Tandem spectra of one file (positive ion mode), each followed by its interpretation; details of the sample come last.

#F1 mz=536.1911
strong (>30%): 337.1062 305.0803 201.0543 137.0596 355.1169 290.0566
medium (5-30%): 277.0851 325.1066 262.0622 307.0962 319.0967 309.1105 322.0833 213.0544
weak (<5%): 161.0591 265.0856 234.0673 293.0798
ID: Best ion formula, uncertain: C29H30NO9+. RT 128 s.
Peak assignments: 137.0596: C8H9O2+; 161.0591: C10H9O2+; 201.0543: C12H9O3+; 213.0544: C13H9O3+; 262.0622: C17H10O3+•; 265.0856: C17H13O3+; 277.0851: C18H13O3+; 290.0566: C18H10O4+•; 293.0798: C18H13O4+; 305.0803: C19H13O4+; 307.0962: C19H15O4+; 319.0967: C20H15O4+; 325.1066: C19H17O5+; 337.1062: C20H17O5+; 355.1169: C20H19O6+

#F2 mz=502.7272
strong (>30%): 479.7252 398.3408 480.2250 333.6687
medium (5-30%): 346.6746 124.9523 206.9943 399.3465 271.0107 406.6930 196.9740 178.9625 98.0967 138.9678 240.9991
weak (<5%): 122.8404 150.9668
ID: Reads as inorganic or metal-containing ion. RT 131 s.

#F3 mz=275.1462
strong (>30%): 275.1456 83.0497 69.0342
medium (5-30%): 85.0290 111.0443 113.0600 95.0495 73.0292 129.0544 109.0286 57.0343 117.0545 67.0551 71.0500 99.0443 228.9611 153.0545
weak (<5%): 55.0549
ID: Small ions: 95.0495 C6H7O+, 83.0497 C5H7O+, 73.0292 C3H5O2+, 71.0500 C4H7O+, 69.0342 C4H5O+, 67.0551 C5H7+, 57.0343 C3H5O+, 55.0549 C4H7+. Formula: undetermined. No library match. RT 132 s.

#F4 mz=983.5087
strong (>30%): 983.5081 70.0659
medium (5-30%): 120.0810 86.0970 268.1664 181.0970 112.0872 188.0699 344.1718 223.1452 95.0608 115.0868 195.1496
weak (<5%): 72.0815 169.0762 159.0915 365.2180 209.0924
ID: Best ion formula, uncertain: C49H67N12O10+. RT 135 s.
Peak assignments: 70.0659: C4H8N+; 72.0815: C4H10N+; 86.0970: C5H12N+; 95.0608: C5H7N2+; 112.0872: C5H10N3+; 115.0868: C5H11N2O+; 120.0810: C8H10N+; 159.0915: C10H11N2+; 169.0762: C11H9N2+; 181.0970: C9H13N2O2+; 188.0699: C9H8N4O+•; 195.1496: C11H19N2O+; 209.0924: C10H13N2O3+; 223.1452: C12H19N2O2+; 268.1664: C13H22N3O3+; 983.5081: C49H67N12O10+ precursor

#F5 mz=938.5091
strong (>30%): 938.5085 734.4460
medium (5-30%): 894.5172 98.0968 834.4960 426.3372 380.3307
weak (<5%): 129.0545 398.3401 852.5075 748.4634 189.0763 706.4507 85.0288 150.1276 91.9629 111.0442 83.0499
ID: Mass differences fit CO2 to 894.5172, C3H2O3 to 852.5075. Small ions: 150.1276 C10H16N+, 98.0968 C6H12N+, 85.0288 C4H5O2+. Formula: undetermined. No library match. RT 136 s.

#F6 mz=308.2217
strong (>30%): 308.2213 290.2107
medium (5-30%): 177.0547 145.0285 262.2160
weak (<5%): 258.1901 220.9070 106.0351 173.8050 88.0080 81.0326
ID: Tentatively O=C(O)CC1(CN2CC3(CCCCC3)CC2=O)CCCCC1 (C18H29NO3, [M+H]+). RT 137 s.
Peak assignments: 81.0326: C5H5O+; 145.0285: C9H5O2+; 262.2160: C17H28NO+ loss of CH2O2; 290.2107: C18H28NO2+ loss of H2O; 308.2213: C18H30NO3+ precursor
Structure candidates for C18H29NO3 [M+H]+, most likely first: O=C(O)CC1(CN2CC3(CCCCC3)CC2=O)CCCCC1, p=0.59; not listed, p=0.41

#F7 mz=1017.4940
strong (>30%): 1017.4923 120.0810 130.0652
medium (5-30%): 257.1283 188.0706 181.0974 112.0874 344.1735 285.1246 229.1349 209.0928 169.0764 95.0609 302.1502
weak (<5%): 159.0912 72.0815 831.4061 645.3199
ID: Best ion formula, uncertain: C52H65N12O10+. RT 138 s.
Peak assignments: 72.0815: C4H10N+; 95.0609: C5H7N2+; 112.0874: C5H10N3+; 120.0810: C8H10N+; 130.0652: C9H8N+; 159.0912: C10H11N2+; 169.0764: C11H9N2+; 181.0974: C9H13N2O2+; 188.0706: C11H10NO2+; 209.0928: C10H13N2O3+; 229.1349: C14H17N2O+; 257.1283: C15H17N2O2+; 285.1246: C16H17N2O3+; 302.1502: C16H20N3O3+; 1017.4923: C52H65N12O10+ precursor

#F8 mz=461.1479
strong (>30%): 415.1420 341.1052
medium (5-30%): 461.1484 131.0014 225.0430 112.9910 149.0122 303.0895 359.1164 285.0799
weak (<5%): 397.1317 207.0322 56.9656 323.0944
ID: Mass differences fit CH2O2 to 415.1420. Tentative formulas, best first: C23H26ClN2O6+ (score 0.21, explains 94%). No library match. RT 141 s.

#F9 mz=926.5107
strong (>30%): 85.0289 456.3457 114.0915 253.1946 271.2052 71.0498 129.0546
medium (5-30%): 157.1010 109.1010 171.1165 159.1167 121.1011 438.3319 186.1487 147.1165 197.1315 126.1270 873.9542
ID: Best ion formula, uncertain: C47H76NO17+. RT 141 s.
Peak assignments: 71.0498: C4H7O+; 85.0289: C4H5O2+; 109.1010: C8H13+; 114.0915: C6H12NO+; 121.1011: C9H13+; 126.1270: C8H16N+; 129.0546: C6H9O3+; 147.1165: C11H15+; 157.1010: C12H13+; 159.1167: C12H15+; 171.1165: C13H15+; 186.1487: C10H20NO2+; 253.1946: C19H25+; 271.2052: C19H27O+
Structure candidates for C47H75NO17 [M+H]+, most likely first: CC(=O)N1CC(C)CCC12OC1CC3C4CC=C5CC(OC6OC(CO)C(O)C(OC7OC(CO)C(O)C(O)C7O)C6OC6OC(C)C(O)C(O)C6O)CCC5(C)C4CCC3(C)C1C2C (in silico), p=0.11; CC(=O)OCC1OC(OC2C(CO)OC(OC3CCC4(C)C(=CCC5C4CCC4(C)C5CC5OC6(CCC(C)CN6)C(C)C54)C3)C(OC3OC(C)C(O)C(O)C3O)C2O)C(O)C(O)C1O, p=0.03; not listed, p=0.86

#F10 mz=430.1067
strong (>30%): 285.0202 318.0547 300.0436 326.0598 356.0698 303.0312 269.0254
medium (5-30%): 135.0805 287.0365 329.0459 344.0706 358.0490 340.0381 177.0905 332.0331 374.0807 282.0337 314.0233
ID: Tentative formulas, best first: C20H20N3O6S+ (score 0.77, explains 100%). If right, neutral C20H19N3O6S, [M+H]+. Under C20H20N3O6S+: fragments: 374.0807 C17H16N3O5S+, 358.0490 C16H12N3O5S+, 356.0698 C17H14N3O4S+, 344.0706 C16H14N3O4S+, 340.0381 C16H10N3O4S+, 332.0331 C14H10N3O5S+, 326.0598 C16H12N3O3S+, 318.0547 C14H12N3O4S+, 314.0233 C14H8N3O4S+, 300.0436 C14H10N3O3S+, 282.0337 C14H8N3O2S+, 177.0905 C11H13O2+, 135.0805 C9H11O+. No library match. RT 142 s.

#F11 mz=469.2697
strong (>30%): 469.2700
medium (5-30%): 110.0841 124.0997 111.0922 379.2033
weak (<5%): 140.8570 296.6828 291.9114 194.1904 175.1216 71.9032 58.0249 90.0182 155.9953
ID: Small ions: 111.0922 C6H11N2+. Tentative formulas, best first: C27H37N2O5+ (score 0.35, explains 57%). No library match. RT 144 s.

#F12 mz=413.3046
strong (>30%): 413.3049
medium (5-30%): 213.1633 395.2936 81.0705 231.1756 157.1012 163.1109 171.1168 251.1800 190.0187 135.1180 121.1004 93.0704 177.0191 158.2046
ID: Likely formula C27H40O3 ([M+H]+, ion C27H41O3+). RT 147 s.
Peak assignments: 81.0705: C6H9+; 93.0704: C7H9+; 121.1004: C9H13+; 135.1180: C10H15+; 157.1012: C12H13+; 171.1168: C13H15+; 213.1633: C16H21+; 231.1756: C16H23O+; 251.1800: C19H23+; 395.2936: C27H39O2+ loss of H2O; 413.3049: C27H41O3+ precursor
Structure candidates for C27H40O3 [M+H]+, most likely first: Calcipotriol, C=C1C(=CC=C2CCCC3(C)C2CCC3C(C)C=CC(O)C2CC2)CC(O)CC1O, p=0.32; CC(CO)CC1=C2CC3C4CC=C5CC(O)CCC5(C)C4CCC3(C)C2C(C)C1=O, p=0.12; C=C1C(=CC=C2CCCC3(C)C2CCC3C(C)C=C=CC(C)(C)O)CC(O)CC1O, p=0.08; CC(C)C(=O)C=CC(C)C1CCC2C3C(=O)C=C4CC(O)CCC4(C)C3CCC12C, p=0.05; not listed, p=0.43

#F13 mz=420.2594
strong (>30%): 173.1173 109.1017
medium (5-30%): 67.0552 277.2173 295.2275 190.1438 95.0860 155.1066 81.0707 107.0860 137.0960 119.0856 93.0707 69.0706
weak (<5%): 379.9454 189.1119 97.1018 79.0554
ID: Best ion formula, uncertain: C20H38NO8+. RT 149 s.
Peak assignments: 67.0552: C5H7+; 69.0706: C5H9+; 81.0707: C6H9+; 93.0707: C7H9+; 95.0860: C7H11+; 97.1018: C7H13+; 107.0860: C8H11+; 109.1017: C8H13+; 119.0856: C9H11+; 137.0960: C9H13O+; 155.1066: C9H15O2+; 173.1173: C9H17O3+; 189.1119: C9H17O4+; 190.1438: C9H20NO3+; 277.2173: C18H29O2+; 295.2275: C18H31O3+

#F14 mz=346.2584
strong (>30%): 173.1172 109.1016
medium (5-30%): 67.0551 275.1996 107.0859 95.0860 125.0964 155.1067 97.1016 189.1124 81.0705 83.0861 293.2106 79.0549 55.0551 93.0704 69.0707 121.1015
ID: Likely formula C18H32O5 ([M+NH4]+, ion C18H36NO5+). Likely class: Fatty Acyls. RT 151 s.
Peak assignments: 55.0551: C4H7+; 67.0551: C5H7+; 69.0707: C5H9+; 79.0549: C6H7+; 81.0705: C6H9+; 83.0861: C6H11+; 93.0704: C7H9+; 95.0860: C7H11+; 97.1016: C7H13+; 107.0859: C8H11+; 109.1016: C8H13+; 121.1015: C9H13+; 125.0964: C8H13O+; 155.1067: C9H15O2+; 173.1172: C9H17O3+; 189.1124: C9H17O4+; 293.2106: C18H29O3+ loss of 2 H2O + NH3

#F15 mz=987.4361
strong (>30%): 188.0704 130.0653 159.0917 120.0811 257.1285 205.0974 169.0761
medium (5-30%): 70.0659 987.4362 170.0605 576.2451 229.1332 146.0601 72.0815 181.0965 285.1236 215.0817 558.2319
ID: Best ion formula, uncertain: C51H59N10O11+. RT 156 s.
Peak assignments: 70.0659: C4H8N+; 72.0815: C4H10N+; 120.0811: C8H10N+; 130.0653: C9H8N+; 146.0601: C9H8NO+; 159.0917: C10H11N2+; 169.0761: C11H9N2+; 170.0605: C11H8NO+; 188.0704: C11H10NO2+; 205.0974: C11H13N2O2+; 215.0817: C12H11N2O2+; 229.1332: C14H17N2O+; 257.1285: C15H17N2O2+; 285.1236: C16H17N2O3+; 987.4362: C51H59N10O11+ precursor

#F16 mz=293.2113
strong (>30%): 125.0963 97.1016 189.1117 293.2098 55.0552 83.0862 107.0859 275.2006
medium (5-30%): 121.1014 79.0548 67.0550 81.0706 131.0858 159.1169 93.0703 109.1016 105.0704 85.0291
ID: Composition C18H29O3+; not identified further. This scan alone may not settle the call. RT 164 s.
Peak assignments: 55.0552: C4H7+; 67.0550: C5H7+; 79.0548: C6H7+; 81.0706: C6H9+; 83.0862: C6H11+; 85.0291: C4H5O2+; 93.0703: C7H9+; 97.1016: C7H13+; 105.0704: C8H9+; 107.0859: C8H11+; 109.1016: C8H13+; 121.1014: C9H13+; 125.0963: C8H13O+; 131.0858: C10H11+; 159.1169: C12H15+; 275.2006: C18H27O2+ loss of H2O; 293.2098: C18H29O3+ precursor

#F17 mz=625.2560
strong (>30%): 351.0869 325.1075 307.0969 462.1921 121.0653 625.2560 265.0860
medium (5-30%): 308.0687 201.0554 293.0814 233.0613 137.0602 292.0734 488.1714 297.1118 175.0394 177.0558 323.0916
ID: Likely Grossamide or its isomer, COc1cc(C2Oc3c(OC)cc(C=CC(=O)NCCc4ccc(O)cc4)cc3C2C(=O)NCCc2ccc(O)cc2)ccc1O or a close isomer (C36H36N2O8, [M+H]+). Likely class: 2-arylbenzofuran flavonoids. RT 165 s.
Peak assignments: 121.0653: C8H9O+; 137.0602: C8H9O2+; 175.0394: C10H7O3+; 177.0558: C10H9O3+; 201.0554: C12H9O3+; 233.0613: C16H9O2+; 265.0860: C17H13O3+; 292.0734: C18H12O4+•; 293.0814: C18H13O4+; 297.1118: C18H17O4+; 307.0969: C19H15O4+; 308.0687: C18H12O5+•; 323.0916: C19H15O5+; 325.1075: C19H17O5+; 351.0869: C20H15O6+; 462.1921: C27H28NO6+; 488.1714: C28H26NO7+; 625.2560: C36H37N2O8+ precursor
Structure candidates for C36H36N2O8 [M+H]+, most likely first: Grossamide or its isomer, COc1cc(C2Oc3c(OC)cc(C=CC(=O)NCCc4ccc(O)cc4)cc3C2C(=O)NCCc2ccc(O)cc2)ccc1O, p=0.36; COc1cc(C=C(C(=O)NCCc2ccc(O)cc2)C(=Cc2ccc(O)c(OC)c2)C(=O)NCCc2ccc(O)cc2)ccc1O, p=0.05; COc1cc(O)cc(C2Oc3c(OC)cc(C=CC(=O)NCCc4ccc(O)cc4)cc3C2C(=O)NCCc2ccc(O)cc2)c1, p=0.03; not listed, p=0.56

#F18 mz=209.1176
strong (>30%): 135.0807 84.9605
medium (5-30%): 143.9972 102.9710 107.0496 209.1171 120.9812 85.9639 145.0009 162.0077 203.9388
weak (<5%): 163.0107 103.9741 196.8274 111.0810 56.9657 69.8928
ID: Composition C12H17O3+; not identified further. May be an in-source fragment. Much of the strong signal is not assigned to this ion. RT 167 s.

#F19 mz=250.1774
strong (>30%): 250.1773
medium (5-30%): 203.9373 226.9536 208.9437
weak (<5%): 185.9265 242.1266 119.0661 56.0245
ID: Composition C13H25NNaO2+; not identified further. Another ion of the same compound would help confirm this. RT 176 s.

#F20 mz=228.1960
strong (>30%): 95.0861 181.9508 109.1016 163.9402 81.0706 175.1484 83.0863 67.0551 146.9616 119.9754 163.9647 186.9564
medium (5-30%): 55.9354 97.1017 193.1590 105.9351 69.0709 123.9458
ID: Composition C13H26NO2+; not identified further. RT 177 s.

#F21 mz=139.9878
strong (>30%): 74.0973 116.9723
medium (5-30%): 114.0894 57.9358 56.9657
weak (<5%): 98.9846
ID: Reads as inorganic or metal-containing ion. This scan alone may not settle the call. RT 183 s.

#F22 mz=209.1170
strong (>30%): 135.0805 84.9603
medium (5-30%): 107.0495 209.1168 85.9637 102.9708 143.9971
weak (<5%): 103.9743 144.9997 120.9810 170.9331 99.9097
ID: Best ion formula, uncertain: C12H17O3+. The call may need more than this one scan. RT 200 s.
Peak assignments: 107.0495: C7H7O+; 135.0805: C9H11O+ loss of C3H6O2; 209.1168: C12H17O3+ precursor

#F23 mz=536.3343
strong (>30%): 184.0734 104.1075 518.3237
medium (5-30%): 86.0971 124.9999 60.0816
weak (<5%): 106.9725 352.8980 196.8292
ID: Tentatively the lipid LPC 18:2;O (C26H50NO8P, [M+H]+). RT 203 s.
Peak assignments: 60.0816: C3H10N+; 86.0971: C5H12N+; 104.1075: C5H14NO+; 124.9999: C2H6O4P+; 184.0734: C5H15NO4P+; 518.3237: C26H49NO7P+ loss of H2O

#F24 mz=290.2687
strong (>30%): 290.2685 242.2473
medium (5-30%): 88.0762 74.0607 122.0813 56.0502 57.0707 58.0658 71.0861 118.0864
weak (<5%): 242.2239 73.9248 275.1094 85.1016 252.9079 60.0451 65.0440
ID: Likely formula C16H35NO3 ([M+H]+, ion C16H36NO3+). RT 205 s.
Peak assignments: 56.0502: C3H6N+; 57.0707: C4H9+; 58.0658: C3H8N+; 71.0861: C5H11+; 74.0607: C3H8NO+; 88.0762: C4H10NO+; 118.0864: C5H12NO2+; 122.0813: C4H12NO3+; 242.2473: C15H32NO+ loss of CH4O2; 290.2685: C16H36NO3+ precursor
Structure candidates for C16H35NO3 [M+H]+, most likely first: N,N-bis(2-hydroxyethyl)dodecan-1-amine oxide, CCCCCCCCCCCC[N+]([O-])(CCO)CCO, p=0.49; not listed, p=0.51

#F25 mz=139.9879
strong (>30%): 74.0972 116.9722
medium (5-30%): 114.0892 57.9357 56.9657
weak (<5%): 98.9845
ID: Reads as inorganic or metal-containing ion. This scan alone may not settle the call. RT 213 s.

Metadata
Sample origin: Solanum tuberosum
MS platform: Orbitrap
Study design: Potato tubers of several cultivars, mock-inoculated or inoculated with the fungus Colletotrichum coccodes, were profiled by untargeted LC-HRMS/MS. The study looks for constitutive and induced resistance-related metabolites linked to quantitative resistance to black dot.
Material: tuber skin (periderm)
Extract: methanol with 1% acetic acid
